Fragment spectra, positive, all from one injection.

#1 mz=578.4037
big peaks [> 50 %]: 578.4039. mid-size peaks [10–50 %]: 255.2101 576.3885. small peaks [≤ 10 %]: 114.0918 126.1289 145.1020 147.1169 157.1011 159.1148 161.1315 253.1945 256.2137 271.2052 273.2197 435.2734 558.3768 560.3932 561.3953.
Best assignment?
Ion C33H56NO7+, likely [M+H]+ of C33H55NO7; structure open. It comes off at 3.2 min.

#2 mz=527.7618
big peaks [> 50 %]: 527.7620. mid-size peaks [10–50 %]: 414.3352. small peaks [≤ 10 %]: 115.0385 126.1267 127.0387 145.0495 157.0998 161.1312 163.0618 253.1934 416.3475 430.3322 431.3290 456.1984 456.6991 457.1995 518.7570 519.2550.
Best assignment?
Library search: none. Formula: undetermined. Small ions: 126.1267 C8H16N+, 115.0385 C5H7O3+. It comes off at 3.2 min.

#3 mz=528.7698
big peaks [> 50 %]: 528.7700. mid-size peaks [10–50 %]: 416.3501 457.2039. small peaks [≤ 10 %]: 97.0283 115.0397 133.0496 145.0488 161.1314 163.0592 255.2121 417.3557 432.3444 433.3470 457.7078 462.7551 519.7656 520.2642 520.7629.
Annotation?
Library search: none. Formula: undetermined. Small ions: 115.0397 C5H7O3+. It comes off at 3.2 min.

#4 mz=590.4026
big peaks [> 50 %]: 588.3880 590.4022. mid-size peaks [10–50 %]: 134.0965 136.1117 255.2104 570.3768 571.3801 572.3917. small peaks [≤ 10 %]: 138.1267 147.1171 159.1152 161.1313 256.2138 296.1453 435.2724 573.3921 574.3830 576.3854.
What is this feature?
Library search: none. Tentative formulas, best first: C32H57NNaO7+ (score 0.43, explains 90%). Precursor loses H2O to 572.3917. Small ions: 147.1171 C11H15+, 138.1267 C9H16N+, 136.1117 C9H14N+, 134.0965 C9H12N+. It comes off at 3.3 min.

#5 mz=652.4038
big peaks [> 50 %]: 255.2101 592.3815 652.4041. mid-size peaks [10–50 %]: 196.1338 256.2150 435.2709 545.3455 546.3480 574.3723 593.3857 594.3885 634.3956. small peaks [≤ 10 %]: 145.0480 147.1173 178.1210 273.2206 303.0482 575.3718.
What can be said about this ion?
Ion C35H58NO10+, likely [M+H]+ of C35H57NO10; structure open. Confidence 0.85. It comes off at 3.2 min.
Chance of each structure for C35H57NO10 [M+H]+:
CC(=O)OC1CC(CO)CNC12OC1CC3C4CCC5CC(OC6OC(CO)C(O)C(O)C6O)CCC5(C)C4CCC3(C)C1C2C (in silico) (21%)
something else (79%)
Annotated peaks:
147.1173: C11H15+
196.1338: C11H18NO2+
255.2101: C19H27+
273.2206: C19H29O+
303.0482: C15H11O7+
435.2709: C25H39O6+
545.3455: C32H49O7+ (C3H9NO3 lost)
574.3723: C33H52NO7+ (C2H6O3 lost)
592.3815: C33H54NO8+ (C2H4O2 lost)
634.3956: C35H56NO9+ (H2O lost)
652.4041: C35H58NO10+ (precursor)

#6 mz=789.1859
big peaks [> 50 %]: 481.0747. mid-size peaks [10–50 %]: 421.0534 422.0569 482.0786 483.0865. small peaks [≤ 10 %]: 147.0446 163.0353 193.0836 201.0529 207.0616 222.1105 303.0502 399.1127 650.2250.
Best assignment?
Best ion formula, uncertain: C36H37O20+. Confidence 0.73. It comes off at 3.1 min.
Annotated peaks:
147.0446: C9H7O2+
303.0502: C15H11O7+
399.1127: C14H23O13+
421.0534: C22H13O9+
481.0747: C24H17O11+

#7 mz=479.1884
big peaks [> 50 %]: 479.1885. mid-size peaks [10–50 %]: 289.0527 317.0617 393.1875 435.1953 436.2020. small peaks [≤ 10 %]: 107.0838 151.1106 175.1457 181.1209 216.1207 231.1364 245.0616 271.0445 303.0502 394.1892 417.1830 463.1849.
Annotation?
Ion C22H32NaO10+, likely [M+Na]+ of C22H32O10; structure open. Confidence 0.89. It comes off at 3.1 min.
Chance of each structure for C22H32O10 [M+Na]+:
CC1=CC(=O)CC(C)(C)C1C=CC(C)OC1OC(COC(=O)CC(=O)O)C(O)C(O)C1O (in silico) (16%)
something else (84%)
Annotated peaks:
151.1106: C10H15O+
181.1209: C11H17O2+
245.0616: C8H14NaO7+
271.0445: C11H11O8+
289.0527: C9H14NaO9+ (C13H18O lost)
317.0617: C14H14NaO7+ (C8H18O3 lost)
393.1875: C19H30NaO7+ (C3H2O3 lost)
479.1885: C22H32NaO10+ (precursor)

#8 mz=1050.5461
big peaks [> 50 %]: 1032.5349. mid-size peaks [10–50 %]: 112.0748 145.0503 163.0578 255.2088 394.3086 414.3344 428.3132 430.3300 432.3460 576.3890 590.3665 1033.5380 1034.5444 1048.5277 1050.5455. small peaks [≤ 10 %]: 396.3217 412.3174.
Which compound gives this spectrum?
Ion C50H84NO22+, likely [M+H]+ of C50H83NO22; structure open. Confidence 0.74. It comes off at 3.0 min.
Chance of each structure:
Lycoperoside H, CC1CNC2C(C)C3C(CC4C5CCC6CC(OC7OC(CO)C(OC8OC(CO)C(O)C(OC9OCC(O)C(O)C9O)C8OC8OC(CO)C(O)C(O)C8O)C(O)C7O)CCC6(C)C5CCC43C)OC2(O)C1 as [M+H]+ (5%)
CC1CNC2(OC3CC4C5CCC6CC(OC7OC(CO)C(OC8OC(CO)C(O)C(OC9OCC(O)C(O)C9O)C8OC8OC(CO)C(O)C(O)C8O)C(O)C7O)CCC6(C)C5CCC4(C)C3C2C)C(O)C1 as [M+H]+ (in silico) (5%)
CC1CCC2(OC1)OC1CC3C4CC=C5CC(OC6OC(CO)C(OC7OC(CO)C(O)C(OC8OCC(O)C(O)C8O)C7OC7OC(CO)C(O)C(O)C7O)C(O)C6O)CCC5(C)C4CCC3(C)C1C2C as [M+NH4]+ (4%)
something else (86%)
Annotated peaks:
112.0748: C6H10NO+
145.0503: C6H9O4+
255.2088: C19H27+
394.3086: C27H40NO+
414.3344: C27H44NO2+
430.3300: C27H44NO3+
432.3460: C27H46NO3+
590.3665: C33H52NO8+
1032.5349: C50H82NO21+ (H2O lost)
1050.5455: C50H84NO22+ (precursor)

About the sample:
Organism or sample type: Solanum lycopersicum
Mass spectrometer: maXis
Method: maXis QTOF, C18, positive mode
Material: petiole
Study: 3D Nightshade MaXis
Keywords: Plant, Metabolomics, Untargeted Metabolomics, Nightshade
